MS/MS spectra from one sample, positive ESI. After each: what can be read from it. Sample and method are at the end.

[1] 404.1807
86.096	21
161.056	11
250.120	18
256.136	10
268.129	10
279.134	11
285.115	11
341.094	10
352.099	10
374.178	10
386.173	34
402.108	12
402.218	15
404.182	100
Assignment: Low-mass fragments fit 86.096 C5H12N+. Retention time: 2.3 min.

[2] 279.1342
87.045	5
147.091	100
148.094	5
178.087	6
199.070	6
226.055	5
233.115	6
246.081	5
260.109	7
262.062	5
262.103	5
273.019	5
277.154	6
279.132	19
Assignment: Best ion formula, uncertain: C14H19N2O4+. (p = 0.68). Retention time: 2.2 min.
Peak assignments: 147.091 C9H11N2+ | 178.087 C10H12NO2+ | 199.070 C8H11N2O4+ (loss of C6H8) | 279.132 C14H19N2O4+ (precursor)
Chance of each structure for C14H18N2O4 [M+H]+: alpha-ribazole, Cc1cc2ncn(C3OC(CO)C(O)C3O)c2cc1C 0.46 | something else 0.54

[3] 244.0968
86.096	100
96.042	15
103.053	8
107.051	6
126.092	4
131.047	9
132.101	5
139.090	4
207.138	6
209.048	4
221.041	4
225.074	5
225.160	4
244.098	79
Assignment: Best ion formula, uncertain: C14H14NO3+. This scan alone may not settle the call. Retention time: 2.3 min.

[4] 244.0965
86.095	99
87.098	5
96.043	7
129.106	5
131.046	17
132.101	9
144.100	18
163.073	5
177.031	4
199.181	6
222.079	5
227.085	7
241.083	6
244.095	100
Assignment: Best ion formula, uncertain: C14H14NO3+. This scan alone may not settle the call. Retention time: 2.3 min.

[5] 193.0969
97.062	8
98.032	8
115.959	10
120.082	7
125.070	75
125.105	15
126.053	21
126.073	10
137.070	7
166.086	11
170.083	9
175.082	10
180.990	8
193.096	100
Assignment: Ion C10H13N2O2+, likely [M+H]+ of C10H12N2O2; structure open. Retention time: 2.2 min.

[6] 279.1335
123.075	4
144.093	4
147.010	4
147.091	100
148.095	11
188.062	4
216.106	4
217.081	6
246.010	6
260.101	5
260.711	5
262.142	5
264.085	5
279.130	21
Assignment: Ion C14H19N2O4+, likely [M+H]+ of C14H18N2O4; structure open. Likely class: Nucleoside and nucleotide analogues. (p = 0.88). Retention time: 2.2 min.
Peak assignments: 147.091 C9H11N2+ | 279.130 C14H19N2O4+ (precursor)
Chance of each structure for C14H18N2O4 [M+H]+: alpha-ribazole, Cc1cc2ncn(C3OC(CO)C(O)C3O)c2cc1C 0.46 | CCc1nc2ccccc2n1C1OC(CO)C(O)C1O 0.03 | something else 0.51

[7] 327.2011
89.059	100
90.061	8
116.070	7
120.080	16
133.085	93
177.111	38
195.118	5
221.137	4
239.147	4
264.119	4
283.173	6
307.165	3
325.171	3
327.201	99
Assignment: Low-mass fragments fit 133.085 C6H13O3+, 120.080 C8H10N+, 116.070 C5H10NO2+. Retention time: 2.3 min.

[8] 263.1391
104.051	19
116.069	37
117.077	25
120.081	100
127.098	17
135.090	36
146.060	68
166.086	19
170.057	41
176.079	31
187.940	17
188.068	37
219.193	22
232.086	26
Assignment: Ion C14H19N2O3+, likely [M+H]+ of C14H18N2O3; structure open. Retention time: 2.2 min.

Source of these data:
Organism or sample type: Homo sapiens
Instrument: maXis
Study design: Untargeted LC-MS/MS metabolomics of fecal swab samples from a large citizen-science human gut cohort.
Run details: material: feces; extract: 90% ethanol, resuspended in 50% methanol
Data set: AmericanGut3K dataset
